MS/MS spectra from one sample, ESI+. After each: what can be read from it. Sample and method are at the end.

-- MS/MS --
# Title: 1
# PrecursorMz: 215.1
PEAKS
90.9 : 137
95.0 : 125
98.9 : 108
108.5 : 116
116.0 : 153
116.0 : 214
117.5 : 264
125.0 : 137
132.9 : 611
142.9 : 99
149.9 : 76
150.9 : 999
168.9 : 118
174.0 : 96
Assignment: Reads as inorganic or metal-containing ion. A better scan would help confirm this. Estimated probability 0.77. Retention time: 28 s.

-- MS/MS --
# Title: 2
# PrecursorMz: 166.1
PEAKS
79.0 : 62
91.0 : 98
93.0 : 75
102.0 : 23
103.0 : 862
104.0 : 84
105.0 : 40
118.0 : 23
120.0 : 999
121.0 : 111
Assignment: Best ion formula, uncertain: C5H12NO3S+. The call may need more than this one scan. Retention time: 36 s.

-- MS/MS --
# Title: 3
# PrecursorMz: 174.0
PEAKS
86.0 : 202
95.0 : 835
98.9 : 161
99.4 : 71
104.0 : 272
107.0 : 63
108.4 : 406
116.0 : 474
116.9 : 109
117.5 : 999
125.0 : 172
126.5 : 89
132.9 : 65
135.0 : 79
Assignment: Reads as inorganic or metal-containing ion. A better scan would help confirm this. Estimated probability 0.78. Retention time: 40 s.

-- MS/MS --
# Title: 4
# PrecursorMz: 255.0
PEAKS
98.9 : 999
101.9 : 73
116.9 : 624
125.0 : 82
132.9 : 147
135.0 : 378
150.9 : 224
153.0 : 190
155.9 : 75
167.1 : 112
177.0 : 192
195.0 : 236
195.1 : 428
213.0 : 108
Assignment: Reads as inorganic or metal-containing ion. A better scan would help confirm this. Estimated probability 0.77. Retention time: 40 s.

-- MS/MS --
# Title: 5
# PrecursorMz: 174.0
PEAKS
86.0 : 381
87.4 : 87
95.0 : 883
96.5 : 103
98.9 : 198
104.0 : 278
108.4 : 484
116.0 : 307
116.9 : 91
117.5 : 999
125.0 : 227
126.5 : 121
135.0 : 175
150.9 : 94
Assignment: Reads as inorganic or metal-containing ion. A better scan would help confirm this. Estimated probability 0.77. Retention time: 41 s.

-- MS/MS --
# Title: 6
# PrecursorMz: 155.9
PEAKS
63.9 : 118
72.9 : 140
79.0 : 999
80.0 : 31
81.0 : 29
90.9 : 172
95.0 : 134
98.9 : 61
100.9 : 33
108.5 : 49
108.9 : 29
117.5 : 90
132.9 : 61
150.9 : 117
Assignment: Reads as inorganic or metal-containing ion. A better scan would help confirm this. Estimated probability 0.78. Retention time: 41 s.

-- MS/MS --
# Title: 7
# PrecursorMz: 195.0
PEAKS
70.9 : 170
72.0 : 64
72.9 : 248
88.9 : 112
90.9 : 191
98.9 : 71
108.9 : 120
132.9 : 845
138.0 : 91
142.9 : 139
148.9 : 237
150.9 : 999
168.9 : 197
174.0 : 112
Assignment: Reads as inorganic or metal-containing ion. A better scan would help confirm this. Estimated probability 0.75. Retention time: 43 s.

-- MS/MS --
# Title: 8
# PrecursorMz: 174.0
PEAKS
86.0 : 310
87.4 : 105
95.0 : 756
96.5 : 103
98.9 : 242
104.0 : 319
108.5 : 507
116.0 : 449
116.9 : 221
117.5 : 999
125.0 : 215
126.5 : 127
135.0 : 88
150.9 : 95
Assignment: Reads as inorganic or metal-containing ion. A better scan would help confirm this. Estimated probability 0.78. Retention time: 43 s.

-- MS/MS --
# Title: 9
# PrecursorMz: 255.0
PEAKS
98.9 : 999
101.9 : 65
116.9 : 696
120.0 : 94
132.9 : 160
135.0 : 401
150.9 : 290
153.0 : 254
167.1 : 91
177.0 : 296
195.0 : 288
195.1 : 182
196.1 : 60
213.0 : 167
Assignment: Reads as inorganic or metal-containing ion. A better scan would help confirm this. Estimated probability 0.78. Retention time: 44 s.

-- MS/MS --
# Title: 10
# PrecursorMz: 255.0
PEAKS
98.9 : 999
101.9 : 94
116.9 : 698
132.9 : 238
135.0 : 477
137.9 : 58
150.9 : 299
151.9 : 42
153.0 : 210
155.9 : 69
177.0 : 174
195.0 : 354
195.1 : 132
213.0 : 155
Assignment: Reads as inorganic or metal-containing ion. A better scan would help confirm this. Estimated probability 0.78. Retention time: 46 s.

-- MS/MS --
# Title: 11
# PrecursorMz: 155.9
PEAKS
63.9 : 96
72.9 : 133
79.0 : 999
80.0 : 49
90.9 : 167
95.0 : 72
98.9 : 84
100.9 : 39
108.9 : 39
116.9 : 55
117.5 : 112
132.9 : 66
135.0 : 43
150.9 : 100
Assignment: Reads as inorganic or metal-containing ion. A better scan would help confirm this. Estimated probability 0.75. Retention time: 47 s.

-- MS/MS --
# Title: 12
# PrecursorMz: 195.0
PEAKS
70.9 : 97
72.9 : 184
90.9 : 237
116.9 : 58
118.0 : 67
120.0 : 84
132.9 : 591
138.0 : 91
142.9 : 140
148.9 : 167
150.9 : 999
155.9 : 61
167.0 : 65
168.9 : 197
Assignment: Reads as inorganic or metal-containing ion. A better scan would help confirm this. Estimated probability 0.76. Retention time: 48 s.

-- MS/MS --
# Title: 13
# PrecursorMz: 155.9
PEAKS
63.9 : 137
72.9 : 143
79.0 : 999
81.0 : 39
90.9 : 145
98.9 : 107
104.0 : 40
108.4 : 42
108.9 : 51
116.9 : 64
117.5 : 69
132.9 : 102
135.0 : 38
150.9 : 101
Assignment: Reads as inorganic or metal-containing ion. A better scan would help confirm this. Estimated probability 0.58. Retention time: 52 s.

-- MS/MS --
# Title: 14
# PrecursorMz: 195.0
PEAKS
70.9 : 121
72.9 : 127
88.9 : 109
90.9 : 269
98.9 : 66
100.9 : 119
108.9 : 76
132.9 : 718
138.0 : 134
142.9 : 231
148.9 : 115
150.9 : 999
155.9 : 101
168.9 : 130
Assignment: Reads as inorganic or metal-containing ion. A better scan would help confirm this. Estimated probability 0.51. Retention time: 56 s.

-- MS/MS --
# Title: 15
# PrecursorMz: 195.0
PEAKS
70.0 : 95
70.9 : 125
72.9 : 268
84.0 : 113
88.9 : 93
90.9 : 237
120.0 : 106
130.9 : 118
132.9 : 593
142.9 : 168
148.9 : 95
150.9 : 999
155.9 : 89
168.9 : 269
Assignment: Reads as inorganic or metal-containing ion. A better scan would help confirm this. Estimated probability 0.72. Retention time: 57 s.

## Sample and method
Organism: Bacteroides vulgatus
MS platform: impact HD
Sample metadata: time: 48 h; medium: diluted BHI; treatment: coffee extract; strain: ATCC 8482; extract: 50% methanol-water; setting: anaerobic
Study: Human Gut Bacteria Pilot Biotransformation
